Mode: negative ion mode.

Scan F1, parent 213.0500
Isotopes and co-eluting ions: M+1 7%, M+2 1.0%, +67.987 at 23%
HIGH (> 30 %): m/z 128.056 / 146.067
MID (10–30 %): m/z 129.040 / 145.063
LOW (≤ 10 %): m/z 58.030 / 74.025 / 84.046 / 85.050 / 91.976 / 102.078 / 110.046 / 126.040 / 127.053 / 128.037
No annotation. Retention time: 720 s. Collision energy 53.

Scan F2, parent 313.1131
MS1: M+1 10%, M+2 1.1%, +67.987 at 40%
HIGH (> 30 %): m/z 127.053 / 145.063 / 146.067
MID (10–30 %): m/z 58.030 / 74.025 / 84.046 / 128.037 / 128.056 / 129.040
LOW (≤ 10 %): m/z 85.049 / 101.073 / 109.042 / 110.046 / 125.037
Tentative composition C10H18N4NaO6-. This ion alone may not settle the call. (p = 0.78). Retention time: 721 s. Collision energy 53.
Peak assignments: m/z 110.046 C2H8NO4-; m/z 109.042 C5H5N2O-; m/z 84.046 C4H6NO-; m/z 74.025 C2H4NO2-; m/z 58.030 C2H4NO-

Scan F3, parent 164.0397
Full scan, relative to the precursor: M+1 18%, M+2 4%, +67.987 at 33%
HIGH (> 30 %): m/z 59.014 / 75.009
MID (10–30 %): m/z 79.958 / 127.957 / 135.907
Unknown. Retention time: 726 s. Collision energy 53.

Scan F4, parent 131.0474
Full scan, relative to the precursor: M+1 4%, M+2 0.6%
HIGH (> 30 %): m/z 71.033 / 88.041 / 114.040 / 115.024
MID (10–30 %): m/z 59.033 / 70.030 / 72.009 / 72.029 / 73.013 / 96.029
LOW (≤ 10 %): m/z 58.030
Mass differences fit HNCO to 88.041. Retention time: 733 s. Collision energy 53.

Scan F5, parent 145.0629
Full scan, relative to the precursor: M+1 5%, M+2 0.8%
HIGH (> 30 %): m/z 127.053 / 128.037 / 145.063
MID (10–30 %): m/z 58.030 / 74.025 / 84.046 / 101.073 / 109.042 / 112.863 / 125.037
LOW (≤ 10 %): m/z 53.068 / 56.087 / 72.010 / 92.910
Likely formula C5H10N2O3 ([M-H]-, ion C5H9N2O3-). (p = 0.89). Retention time: 736 s. Collision energy 53.
Chance of each structure for C5H10N2O3 [M-H]-: Glutamine, NC(=O)CCC(N)C(=O)O: 15%; Ala-gly, CC(N)C(=O)NCC(=O)O: 5%; none of these: 80%
Peak assignments: m/z 145.063 C5H9N2O3- (precursor); m/z 127.053 C5H7N2O2-; m/z 101.073 C4H9N2O-; m/z 84.046 C4H6NO-; m/z 74.025 C2H4NO2-; m/z 72.010 C2H2NO2-; m/z 58.030 C2H4NO-

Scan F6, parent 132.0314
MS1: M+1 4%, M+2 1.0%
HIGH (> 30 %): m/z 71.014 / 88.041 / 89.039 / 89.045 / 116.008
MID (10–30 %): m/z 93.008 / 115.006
Tentative composition C4H6NO4-. Some main peaks are unassigned, so the spectrum may be mixed. Retention time: 740 s. Collision energy 53.

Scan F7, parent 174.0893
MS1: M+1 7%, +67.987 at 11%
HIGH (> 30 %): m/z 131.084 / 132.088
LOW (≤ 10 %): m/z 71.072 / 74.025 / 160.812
Mass differences fit HNCO to 131.084. Retention time: 760 s. Collision energy 53.

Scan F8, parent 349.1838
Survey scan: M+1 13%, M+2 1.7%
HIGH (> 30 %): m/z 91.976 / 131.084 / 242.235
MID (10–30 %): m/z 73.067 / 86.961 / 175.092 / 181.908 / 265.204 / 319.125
Tentative composition C12H25N6O6-. This scan alone may not settle the call. Retention time: 764 s. Collision energy 53.

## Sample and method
Source: Rattus norvegicus
Mass spectrometer: Thermo Q Exactive Orbitrap
This injection: time: 3 weeks treatment; treatment: vehicle (saline); material: serum; health: chronic social isolation (depression model); group: Chronic social isolation
Study: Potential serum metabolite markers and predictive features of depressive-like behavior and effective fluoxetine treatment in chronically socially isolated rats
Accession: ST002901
